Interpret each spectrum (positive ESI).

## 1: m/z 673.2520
Tall [30-100%]: 343.100 [C15H19O9+] 313.092 [C14H17O8+] 182.054 181.049 [C9H9O4+] 151.040 [C8H7O3+]. Medium [5-30%]: 671.232 670.280 531.089 449.118 444.186 421.176 343.149 [C27H19+] 333.172 328.164 325.082 313.137 304.121 303.077 287.128 [C17H19O4+] 287.083 286.137 285.104 233.122 233.067 209.073 203.142 [C14H19O+] 199.058 191.070 [C11H11O3+] 183.050 [C5H11O7+] 170.106 161.102 141.028 137.060 [C8H9O2+] 131.085 [C10H11+] 107.052 105.039.
Annotation: C34H41O14+; most likely C34H40O14 as [M+H]+. No structure assigned. Likely class: Tannins. A better scan would help confirm this. Elutes at 3.5 min.

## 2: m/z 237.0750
Tall [30-100%]: 149.023 [C8H5O3+ (C4H8O2 lost)] 89.060 [C4H9O2+]. Medium [5-30%]: 231.133 219.207 194.042 194.018 167.040 107.071 90.060. Short [0-5%]: 149.090.
Annotation: Ion formula probably C12H13O5+. Likely class: Benzene and substituted derivatives. Elutes at 3.6 min.
Structure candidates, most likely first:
- O=C1OCCOCCOC(=O)c2ccccc21 as [M+H]+ 13%
- 2-(2-ethenoxyethoxycarbonyl)benzoic acid, C=COCCOC(=O)c1ccccc1C(=O)O as [M+H]+ 10%
- 2-[2-(2-hydroxyethoxy)ethoxycarbonyl]benzoic acid, O=C(O)c1ccccc1C(=O)OCCOCCO as [M+H-H2O]+ 6%
- 2-(3-oxobutoxycarbonyl)benzoic acid, CC(=O)CCOC(=O)c1ccccc1C(=O)O as [M+H]+ 3%
- not listed 68%

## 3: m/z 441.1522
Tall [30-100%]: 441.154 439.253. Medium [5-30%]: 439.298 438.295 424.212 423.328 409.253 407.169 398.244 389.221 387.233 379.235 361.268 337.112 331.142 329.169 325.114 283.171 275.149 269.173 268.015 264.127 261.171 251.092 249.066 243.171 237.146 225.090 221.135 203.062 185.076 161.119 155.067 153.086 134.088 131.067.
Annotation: Ion formula probably C22H26NaO8+. A better scan would help confirm this. Much of the strong signal is not assigned to this ion. Elutes at 3.6 min.

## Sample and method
Organism: Homo sapiens
Instrument: maXis
Preparation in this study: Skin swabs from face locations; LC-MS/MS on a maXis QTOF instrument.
Run details: treatment: Colgate facial cleanser; time: day 14, 24 hours after use; material: facial skin swab
Study: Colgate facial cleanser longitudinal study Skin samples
Keywords: Facial cleanser, skin, temporal
Accession: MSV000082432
